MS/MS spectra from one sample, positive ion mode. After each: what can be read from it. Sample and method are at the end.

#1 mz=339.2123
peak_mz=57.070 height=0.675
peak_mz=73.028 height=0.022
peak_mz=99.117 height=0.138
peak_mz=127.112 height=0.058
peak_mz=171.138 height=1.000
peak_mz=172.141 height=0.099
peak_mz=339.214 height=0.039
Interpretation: Small ions: 171.138 C10H19O2+, 127.112 C8H15O+, 99.117 C7H15+, 57.070 C4H9+. tR 8.0 min.

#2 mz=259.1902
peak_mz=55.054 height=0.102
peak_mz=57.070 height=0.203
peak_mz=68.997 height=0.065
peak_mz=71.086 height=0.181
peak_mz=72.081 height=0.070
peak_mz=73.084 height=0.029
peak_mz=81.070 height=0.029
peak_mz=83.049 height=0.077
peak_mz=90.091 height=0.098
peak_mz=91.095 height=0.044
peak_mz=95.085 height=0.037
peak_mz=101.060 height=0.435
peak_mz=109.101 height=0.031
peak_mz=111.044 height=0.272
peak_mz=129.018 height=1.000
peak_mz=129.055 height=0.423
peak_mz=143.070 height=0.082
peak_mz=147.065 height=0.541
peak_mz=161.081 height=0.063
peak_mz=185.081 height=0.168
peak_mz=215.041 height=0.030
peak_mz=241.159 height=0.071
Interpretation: Likely formula C14H26O4 ([M+H]+, ion C14H27O4+). tR 8.0 min.
Annotated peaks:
  161.081 C7H13O4+
  147.065 C6H11O4+
  143.070 C7H11O3+
  129.055 C6H9O3+
  111.044 C6H7O2+
  101.060 C5H9O2+
  83.049 C5H7O+
  71.086 C5H11+
  68.997 C3HO2+
  57.070 C4H9+
  55.054 C4H7+

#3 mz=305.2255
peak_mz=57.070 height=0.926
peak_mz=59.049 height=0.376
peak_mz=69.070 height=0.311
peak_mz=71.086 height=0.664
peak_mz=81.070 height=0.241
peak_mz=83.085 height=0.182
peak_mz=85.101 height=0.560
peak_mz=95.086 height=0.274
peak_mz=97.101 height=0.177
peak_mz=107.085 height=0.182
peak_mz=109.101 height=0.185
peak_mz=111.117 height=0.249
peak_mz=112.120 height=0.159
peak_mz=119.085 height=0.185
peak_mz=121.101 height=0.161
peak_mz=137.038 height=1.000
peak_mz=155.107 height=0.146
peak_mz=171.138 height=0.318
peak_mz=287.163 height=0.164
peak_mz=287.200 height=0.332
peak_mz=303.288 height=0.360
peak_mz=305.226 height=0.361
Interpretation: Small ions: 171.138 C10H19O2+, 121.101 C9H13+, 119.085 C9H11+, 111.117 C8H15+, 109.101 C8H13+, 107.085 C8H11+, 97.101 C7H13+, 95.086 C7H11+, 85.101 C6H13+, 83.085 C6H11+, 81.070 C6H9+, 71.086 C5H11+, 69.070 C5H9+, 59.049 C3H7O+, 57.070 C4H9+. Candidate ion formulas, none certain: C15H33N2O2S+ (score 0.41, explains 82%). tR 8.0 min.

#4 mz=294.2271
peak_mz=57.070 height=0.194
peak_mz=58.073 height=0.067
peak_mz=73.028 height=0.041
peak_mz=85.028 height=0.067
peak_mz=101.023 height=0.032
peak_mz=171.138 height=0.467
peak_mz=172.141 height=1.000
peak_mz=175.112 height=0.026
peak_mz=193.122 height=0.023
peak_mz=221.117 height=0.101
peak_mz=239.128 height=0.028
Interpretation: Ion formula probably C14H32NO5+. Another ion of the same compound would help confirm this. Some main peaks are unassigned, so the spectrum may be mixed. tR 7.9 min.

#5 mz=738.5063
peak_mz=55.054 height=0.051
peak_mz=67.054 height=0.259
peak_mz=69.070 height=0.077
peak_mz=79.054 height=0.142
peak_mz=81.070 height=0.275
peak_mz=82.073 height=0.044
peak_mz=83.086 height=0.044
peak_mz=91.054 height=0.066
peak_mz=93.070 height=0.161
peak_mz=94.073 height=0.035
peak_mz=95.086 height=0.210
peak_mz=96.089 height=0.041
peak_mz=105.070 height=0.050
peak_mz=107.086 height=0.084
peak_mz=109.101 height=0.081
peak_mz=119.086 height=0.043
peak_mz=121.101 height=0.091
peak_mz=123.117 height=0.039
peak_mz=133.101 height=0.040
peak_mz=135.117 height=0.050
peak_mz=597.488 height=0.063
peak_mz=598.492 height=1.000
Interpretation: Ion formula probably C41H73NO8P+. Likely class: Glycerophospholipids. tR 8.0 min.
Annotated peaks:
  597.488 C39H65O4+
  135.117 C10H15+
  133.101 C10H13+
  121.101 C9H13+
  119.086 C9H11+
  109.101 C8H13+
  107.086 C8H11+
  105.070 C8H9+
  95.086 C7H11+
  93.070 C7H9+
  91.054 C7H7+
  83.086 C6H11+
  81.070 C6H9+
  79.054 C6H7+
  69.070 C5H9+
  67.054 C5H7+
  55.054 C4H7+

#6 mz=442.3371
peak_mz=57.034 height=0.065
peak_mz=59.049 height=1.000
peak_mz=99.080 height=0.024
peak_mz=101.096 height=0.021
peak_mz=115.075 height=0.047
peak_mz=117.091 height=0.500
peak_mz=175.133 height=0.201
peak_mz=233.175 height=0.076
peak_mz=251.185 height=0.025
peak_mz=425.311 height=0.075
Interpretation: Likely PPG (7), CC(O)COC(C)COC(C)COC(C)COC(C)COC(C)COC(C)CO (C21H44O8, [M+NH4]+). Likely class: Organooxygen compounds. tR 7.9 min.
Annotated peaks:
  425.311 C21H45O8+
  233.175 C12H25O4+
  175.133 C9H19O3+
  117.091 C6H13O2+
  115.075 C6H11O2+
  59.049 C3H7O+
  57.034 C3H5O+
Possible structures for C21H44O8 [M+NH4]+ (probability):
  86% PPG (7), CC(O)COC(C)COC(C)COC(C)COC(C)COC(C)COC(C)CO
  3% CC(O)COCC(C)OCC(C)OCC(C)OCC(C)OCC(C)OCC(C)O
  11% something else

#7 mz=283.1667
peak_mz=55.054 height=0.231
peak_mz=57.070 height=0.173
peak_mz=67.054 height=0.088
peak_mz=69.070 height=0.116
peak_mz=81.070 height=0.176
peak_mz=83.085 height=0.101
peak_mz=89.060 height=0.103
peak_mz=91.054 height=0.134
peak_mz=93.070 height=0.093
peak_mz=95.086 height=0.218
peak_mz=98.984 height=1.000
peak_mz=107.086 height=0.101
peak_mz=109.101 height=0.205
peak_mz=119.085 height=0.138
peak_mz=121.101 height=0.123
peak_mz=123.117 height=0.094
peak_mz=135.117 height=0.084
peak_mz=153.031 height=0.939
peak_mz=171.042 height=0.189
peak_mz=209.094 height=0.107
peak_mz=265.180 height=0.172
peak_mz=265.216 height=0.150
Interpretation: Likely formula C12H27O5P ([M+H]+, ion C12H28O5P+). Likely class: Organic phosphoric acids and derivatives. tR 7.9 min.
Annotated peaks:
  209.094 C8H18O4P+
  171.042 C4H12O5P+
  153.031 C4H10O4P+
  135.117 C10H15+
  123.117 C9H15+
  121.101 C9H13+
  119.085 C9H11+
  109.101 C8H13+
  107.086 C8H11+
  98.984 H4O4P+
  95.086 C7H11+
  93.070 C7H9+
  91.054 C7H7+
  89.060 C4H9O2+
  83.085 C6H11+
  81.070 C6H9+
  69.070 C5H9+
  67.054 C5H7+
  57.070 C4H9+
  55.054 C4H7+
Possible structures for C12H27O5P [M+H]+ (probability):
  7% dibutyl 3-hydroxybutyl phosphate, CCCCOP(=O)(OCCCC)OCCC(C)O
  4% CCCCOP(=O)(OCCCC)OCC(O)CC (in silico)
  89% something else

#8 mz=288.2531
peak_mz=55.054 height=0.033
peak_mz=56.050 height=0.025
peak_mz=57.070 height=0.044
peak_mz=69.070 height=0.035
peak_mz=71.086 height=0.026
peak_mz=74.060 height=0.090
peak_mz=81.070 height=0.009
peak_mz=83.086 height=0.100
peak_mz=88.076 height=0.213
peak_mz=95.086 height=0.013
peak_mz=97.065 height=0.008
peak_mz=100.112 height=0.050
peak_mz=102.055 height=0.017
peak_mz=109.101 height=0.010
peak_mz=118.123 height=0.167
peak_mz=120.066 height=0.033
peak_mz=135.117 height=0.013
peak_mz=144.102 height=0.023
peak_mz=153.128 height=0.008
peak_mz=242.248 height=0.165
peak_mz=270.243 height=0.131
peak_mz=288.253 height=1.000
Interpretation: Likely formula C16H33NO3 ([M+H]+, ion C16H34NO3+). Likely class: Carboxylic acids and derivatives. tR 7.9 min.
Annotated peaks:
  288.253 C16H34NO3+ precursor
  270.243 C16H32NO2+
  242.248 C15H32NO+
  144.102 C7H14NO2+
  135.117 C10H15+
  120.066 C4H10NO3+
  118.123 C6H16NO+
  109.101 C8H13+
  102.055 C4H8NO2+
  100.112 C6H14N+
  95.086 C7H11+
  88.076 C4H10NO+
  83.086 C6H11+
  81.070 C6H9+
  74.060 C3H8NO+
  71.086 C5H11+
  69.070 C5H9+
  57.070 C4H9+
  56.050 C3H6N+
  55.054 C4H7+
Possible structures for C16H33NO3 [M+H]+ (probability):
  25% 2-[dodecyl(2-hydroxyethyl)amino]acetic acid, CCCCCCCCCCCCN(CCO)CC(=O)O
  75% something else

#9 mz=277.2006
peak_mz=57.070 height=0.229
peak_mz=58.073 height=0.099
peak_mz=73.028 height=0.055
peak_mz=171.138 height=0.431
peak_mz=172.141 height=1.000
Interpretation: Likely formula C14H28O5 ([M+H]+, ion C14H29O5+). Some main peaks are unassigned, so the spectrum may be mixed. tR 7.9 min.

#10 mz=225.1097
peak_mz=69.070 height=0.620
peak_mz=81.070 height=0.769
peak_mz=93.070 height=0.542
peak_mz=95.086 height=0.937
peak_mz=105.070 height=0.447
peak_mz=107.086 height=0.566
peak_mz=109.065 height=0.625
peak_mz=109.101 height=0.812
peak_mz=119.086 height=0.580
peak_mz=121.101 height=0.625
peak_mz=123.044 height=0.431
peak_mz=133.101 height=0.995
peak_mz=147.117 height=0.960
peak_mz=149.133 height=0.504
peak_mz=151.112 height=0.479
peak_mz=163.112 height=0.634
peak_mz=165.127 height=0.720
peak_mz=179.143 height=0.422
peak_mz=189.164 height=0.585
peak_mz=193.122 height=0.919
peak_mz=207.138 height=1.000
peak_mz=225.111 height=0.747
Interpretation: Composition C10H18NaO4+; not identified further. Another ion of the same compound would help confirm this. tR 7.8 min.
Annotated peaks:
  225.111 C10H18NaO4+ precursor
  151.112 C10H15O+
  133.101 C10H13+
  123.044 C7H7O2+
  121.101 C9H13+
  119.086 C9H11+
  109.101 C8H13+
  109.065 C7H9O+
  107.086 C8H11+
  105.070 C8H9+
  95.086 C7H11+
  93.070 C7H9+
  81.070 C6H9+
  69.070 C5H9+

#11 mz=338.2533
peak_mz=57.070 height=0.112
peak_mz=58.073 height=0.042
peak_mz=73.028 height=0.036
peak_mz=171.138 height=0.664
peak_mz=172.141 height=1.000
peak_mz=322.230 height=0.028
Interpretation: Small ions: 57.070 C4H9+. tR 7.9 min.

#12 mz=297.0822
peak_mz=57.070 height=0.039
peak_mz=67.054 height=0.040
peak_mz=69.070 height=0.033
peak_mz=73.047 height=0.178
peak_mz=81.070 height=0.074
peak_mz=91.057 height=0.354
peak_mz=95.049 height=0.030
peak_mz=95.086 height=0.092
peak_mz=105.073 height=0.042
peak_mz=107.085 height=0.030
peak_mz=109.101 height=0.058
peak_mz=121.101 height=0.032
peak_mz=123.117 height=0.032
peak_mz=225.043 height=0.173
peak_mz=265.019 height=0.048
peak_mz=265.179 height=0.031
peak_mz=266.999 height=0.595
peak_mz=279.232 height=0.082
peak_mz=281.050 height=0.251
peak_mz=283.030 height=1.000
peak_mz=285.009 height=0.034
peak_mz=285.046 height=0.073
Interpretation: Small ions: 95.086 C7H11+, 81.070 C6H9+. tR 8.0 min.

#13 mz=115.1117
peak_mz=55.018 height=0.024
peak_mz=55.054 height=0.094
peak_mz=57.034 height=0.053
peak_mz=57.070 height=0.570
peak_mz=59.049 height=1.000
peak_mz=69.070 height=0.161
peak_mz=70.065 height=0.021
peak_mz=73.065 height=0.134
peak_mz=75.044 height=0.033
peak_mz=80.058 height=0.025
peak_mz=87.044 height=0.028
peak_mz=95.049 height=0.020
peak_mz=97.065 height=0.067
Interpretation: Likely formula C7H14O ([M+H]+, ion C7H15O+). tR 7.9 min.
Annotated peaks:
  73.065 C4H9O+
  69.070 C5H9+
  59.049 C3H7O+
  57.070 C4H9+
  57.034 C3H5O+
  55.054 C4H7+

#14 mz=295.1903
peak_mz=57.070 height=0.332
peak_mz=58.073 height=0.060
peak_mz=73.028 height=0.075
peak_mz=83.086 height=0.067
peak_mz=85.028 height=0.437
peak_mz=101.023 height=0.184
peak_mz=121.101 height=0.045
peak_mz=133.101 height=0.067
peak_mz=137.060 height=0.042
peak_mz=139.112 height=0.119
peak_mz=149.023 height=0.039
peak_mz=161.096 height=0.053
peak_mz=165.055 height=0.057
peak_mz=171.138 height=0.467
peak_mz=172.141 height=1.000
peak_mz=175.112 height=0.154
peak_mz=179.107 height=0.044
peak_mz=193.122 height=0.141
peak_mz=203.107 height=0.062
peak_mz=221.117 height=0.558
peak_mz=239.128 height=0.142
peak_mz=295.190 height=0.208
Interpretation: Likely formula C17H26O4 ([M+H]+, ion C17H27O4+). tR 7.9 min.
Annotated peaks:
  295.190 C17H27O4+ precursor
  239.128 C13H19O4+
  221.117 C13H17O3+
  193.122 C12H17O2+
  179.107 C11H15O2+
  175.112 C12H15O+
  171.138 C10H19O2+
  165.055 C9H9O3+
  161.096 C11H13O+
  139.112 C9H15O+
  137.060 C8H9O2+
  133.101 C10H13+
  121.101 C9H13+
  101.023 C4H5O3+
  85.028 C4H5O2+
  83.086 C6H11+
  73.028 C3H5O2+
  57.070 C4H9+

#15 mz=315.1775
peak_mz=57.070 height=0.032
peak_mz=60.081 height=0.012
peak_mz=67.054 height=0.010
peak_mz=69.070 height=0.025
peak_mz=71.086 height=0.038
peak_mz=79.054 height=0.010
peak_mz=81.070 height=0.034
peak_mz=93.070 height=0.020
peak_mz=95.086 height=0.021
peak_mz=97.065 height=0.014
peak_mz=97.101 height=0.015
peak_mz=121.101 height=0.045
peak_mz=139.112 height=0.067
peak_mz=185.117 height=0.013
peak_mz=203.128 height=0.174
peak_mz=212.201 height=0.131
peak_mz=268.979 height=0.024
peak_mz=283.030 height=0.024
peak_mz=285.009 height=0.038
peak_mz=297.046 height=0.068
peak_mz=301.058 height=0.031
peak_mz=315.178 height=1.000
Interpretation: Small ions: 139.112 C9H15O+, 121.101 C9H13+, 97.101 C7H13+, 97.065 C6H9O+, 95.086 C7H11+, 93.070 C7H9+, 81.070 C6H9+, 79.054 C6H7+, 71.086 C5H11+, 69.070 C5H9+, 67.054 C5H7+, 60.081 C3H10N+, 57.070 C4H9+. tR 7.8 min.

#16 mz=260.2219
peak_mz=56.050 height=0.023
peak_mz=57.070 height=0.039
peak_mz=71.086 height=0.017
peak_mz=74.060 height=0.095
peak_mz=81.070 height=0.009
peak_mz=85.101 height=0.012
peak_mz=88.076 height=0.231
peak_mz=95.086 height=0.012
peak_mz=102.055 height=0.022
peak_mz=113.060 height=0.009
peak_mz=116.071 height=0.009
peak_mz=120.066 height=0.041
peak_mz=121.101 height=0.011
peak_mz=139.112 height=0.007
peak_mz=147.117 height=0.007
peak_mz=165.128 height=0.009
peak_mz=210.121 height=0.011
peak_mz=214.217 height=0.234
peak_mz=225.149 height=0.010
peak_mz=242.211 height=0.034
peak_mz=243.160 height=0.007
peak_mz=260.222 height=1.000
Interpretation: Likely formula C14H29NO3 ([M+H]+, ion C14H30NO3+). Likely class: Carboxylic acids and derivatives. tR 7.8 min.
Annotated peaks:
  260.222 C14H30NO3+ precursor
  242.211 C14H28NO2+
  214.217 C13H28NO+
  121.101 C9H13+
  120.066 C4H10NO3+
  102.055 C4H8NO2+
  95.086 C7H11+
  88.076 C4H10NO+
  85.101 C6H13+
  74.060 C3H8NO+
  71.086 C5H11+
  57.070 C4H9+
  56.050 C3H6N+
Possible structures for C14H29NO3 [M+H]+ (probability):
  7% CCCCCCCCCCN(CCO)CC(=O)O (in silico)
  4% CCCCCCCCCCNC(C(=O)O)C(C)O
  89% something else

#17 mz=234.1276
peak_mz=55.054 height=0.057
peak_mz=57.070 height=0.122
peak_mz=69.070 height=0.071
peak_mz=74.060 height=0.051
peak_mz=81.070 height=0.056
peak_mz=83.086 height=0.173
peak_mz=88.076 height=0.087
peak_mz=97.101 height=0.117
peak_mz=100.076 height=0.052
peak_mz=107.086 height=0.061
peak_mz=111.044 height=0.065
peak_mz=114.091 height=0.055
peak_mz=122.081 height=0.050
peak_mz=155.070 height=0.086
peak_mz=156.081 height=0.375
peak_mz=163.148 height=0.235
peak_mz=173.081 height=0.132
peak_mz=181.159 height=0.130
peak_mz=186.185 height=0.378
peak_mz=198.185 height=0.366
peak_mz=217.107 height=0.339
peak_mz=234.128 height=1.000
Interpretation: Precursor loses C6H6 to 156.081. Small ions: 156.081 C11H10N+, 114.091 C6H12NO+, 100.076 C5H10NO+, 97.101 C7H13+, 88.076 C4H10NO+, 83.086 C6H11+, 81.070 C6H9+, 74.060 C3H8NO+, 69.070 C5H9+, 57.070 C4H9+, 55.054 C4H7+. tR 8.0 min.

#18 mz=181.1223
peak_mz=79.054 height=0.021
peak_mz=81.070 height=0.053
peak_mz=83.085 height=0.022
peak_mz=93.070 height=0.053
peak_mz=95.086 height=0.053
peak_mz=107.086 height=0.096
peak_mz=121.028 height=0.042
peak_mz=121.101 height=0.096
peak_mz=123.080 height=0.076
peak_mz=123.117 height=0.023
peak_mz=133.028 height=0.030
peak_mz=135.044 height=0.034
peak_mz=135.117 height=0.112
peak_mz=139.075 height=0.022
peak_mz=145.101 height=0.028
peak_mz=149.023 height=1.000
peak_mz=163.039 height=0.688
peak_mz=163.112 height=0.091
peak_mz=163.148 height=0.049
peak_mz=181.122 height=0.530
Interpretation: Composition C11H17O2+; not identified further. Some main peaks are unassigned, so the spectrum may be mixed. tR 7.8 min.

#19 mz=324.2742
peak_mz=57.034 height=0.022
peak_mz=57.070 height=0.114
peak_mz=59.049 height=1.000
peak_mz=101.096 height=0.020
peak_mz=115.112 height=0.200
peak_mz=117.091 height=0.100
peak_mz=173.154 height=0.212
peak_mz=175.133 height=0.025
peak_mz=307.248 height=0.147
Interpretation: Likely formula C16H34O5 ([M+NH4]+, ion C16H38NO5+). Likely class: Organooxygen compounds. tR 8.0 min.
Annotated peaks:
  307.248 C16H35O5+
  173.154 C10H21O2+
  117.091 C6H13O2+
  115.112 C7H15O+
  59.049 C3H7O+
  57.070 C4H9+
Possible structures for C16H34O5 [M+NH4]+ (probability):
  30% CCCCOCC(C)OCC(C)OCC(C)OCC(C)O
  21% 3-[3-[3-(3-butoxypropoxy)propoxy]propoxy]propan-1-ol, CCCCOCCCOCCCOCCCOCCCO
  7% 2-[2-[2-(2-butoxypropoxy)propoxy]propoxy]propan-1-ol, CCCCOC(C)COC(C)COC(C)COC(C)CO
  42% something else

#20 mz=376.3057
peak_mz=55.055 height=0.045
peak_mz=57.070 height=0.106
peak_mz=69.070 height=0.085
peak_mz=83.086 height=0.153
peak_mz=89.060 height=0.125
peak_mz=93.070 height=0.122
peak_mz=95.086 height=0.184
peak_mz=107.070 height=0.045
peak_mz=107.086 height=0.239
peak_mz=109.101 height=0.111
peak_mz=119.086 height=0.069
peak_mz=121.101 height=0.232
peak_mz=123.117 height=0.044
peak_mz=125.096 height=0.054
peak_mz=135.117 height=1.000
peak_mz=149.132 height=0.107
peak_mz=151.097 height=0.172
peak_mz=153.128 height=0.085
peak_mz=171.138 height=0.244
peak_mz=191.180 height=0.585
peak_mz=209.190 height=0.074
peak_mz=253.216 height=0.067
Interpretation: Likely formula C20H38O5 ([M+NH4]+, ion C20H42NO5+). tR 8.0 min.
Annotated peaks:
  191.180 C14H23+
  171.138 C10H19O2+
  153.128 C10H17O+
  151.097 C6H15O4+
  149.132 C11H17+
  135.117 C10H15+
  125.096 C8H13O+
  123.117 C9H15+
  121.101 C9H13+
  119.086 C9H11+
  109.101 C8H13+
  107.086 C8H11+
  107.070 C4H11O3+
  95.086 C7H11+
  93.070 C7H9+
  83.086 C6H11+
  69.070 C5H9+
  57.070 C4H9+
  55.055 C4H7+

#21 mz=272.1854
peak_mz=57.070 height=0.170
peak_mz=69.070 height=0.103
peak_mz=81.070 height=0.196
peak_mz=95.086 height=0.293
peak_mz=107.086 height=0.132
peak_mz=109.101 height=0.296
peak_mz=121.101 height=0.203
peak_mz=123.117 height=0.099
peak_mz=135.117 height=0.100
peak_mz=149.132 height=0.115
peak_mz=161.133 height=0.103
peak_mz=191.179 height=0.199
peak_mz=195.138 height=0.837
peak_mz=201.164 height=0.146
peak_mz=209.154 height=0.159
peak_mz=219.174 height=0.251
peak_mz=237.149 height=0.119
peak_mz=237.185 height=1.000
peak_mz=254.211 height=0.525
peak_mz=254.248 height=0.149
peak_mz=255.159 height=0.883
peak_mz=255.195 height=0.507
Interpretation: Likely formula C14H22O4 ([M+NH4]+, ion C14H26NO4+). tR 7.8 min.
Annotated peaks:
  255.159 C14H23O4+
  237.149 C14H21O3+
  209.154 C13H21O2+
  195.138 C12H19O2+
  161.133 C12H17+
  149.132 C11H17+
  135.117 C10H15+
  123.117 C9H15+
  121.101 C9H13+
  109.101 C8H13+
  107.086 C8H11+
  95.086 C7H11+
  81.070 C6H9+
  69.070 C5H9+
  57.070 C4H9+

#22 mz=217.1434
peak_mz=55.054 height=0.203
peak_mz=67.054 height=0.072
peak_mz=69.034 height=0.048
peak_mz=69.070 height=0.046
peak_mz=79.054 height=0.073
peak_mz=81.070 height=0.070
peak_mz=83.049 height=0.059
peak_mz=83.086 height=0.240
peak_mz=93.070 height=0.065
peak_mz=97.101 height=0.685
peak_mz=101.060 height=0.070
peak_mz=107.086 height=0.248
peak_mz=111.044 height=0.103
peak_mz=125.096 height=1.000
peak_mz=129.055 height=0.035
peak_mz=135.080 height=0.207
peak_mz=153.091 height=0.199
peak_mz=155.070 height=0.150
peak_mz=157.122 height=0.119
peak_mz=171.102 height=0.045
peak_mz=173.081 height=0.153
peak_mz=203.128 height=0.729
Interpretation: Likely Dimethyl azelate, COC(=O)CCCCCCCC(=O)OC (C11H20O4, [M+H]+). Likely class: Fatty Acyls. tR 7.8 min.
Annotated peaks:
  203.128 C10H19O4+
  173.081 C8H13O4+
  171.102 C9H15O3+
  157.122 C9H17O2+ from *CCCCCCCC(=O)OC
  155.070 C8H11O3+
  153.091 C9H13O2+
  135.080 C9H11O+
  125.096 C8H13O+
  111.044 C6H7O2+
  107.086 C8H11+
  101.060 C5H9O2+ from *CCCC(=O)OC
  97.101 C7H13+
  93.070 C7H9+
  83.086 C6H11+
  83.049 C5H7O+
  81.070 C6H9+
  79.054 C6H7+
  69.070 C5H9+
  69.034 C4H5O+
  67.054 C5H7+
  55.054 C4H7+
Possible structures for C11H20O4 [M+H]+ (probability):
  70% Dimethyl azelate, COC(=O)CCCCCCCC(=O)OC
  4% 10-Methoxy-10-oxodecanoic acid, COC(=O)CCCCCCCCC(=O)O
  26% something else

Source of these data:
Acquired on: Q Exactive HF
Method: reverse phase, positive mode, data dependent acquisition, Q Exactive HF
Run type: pooled QC
Title: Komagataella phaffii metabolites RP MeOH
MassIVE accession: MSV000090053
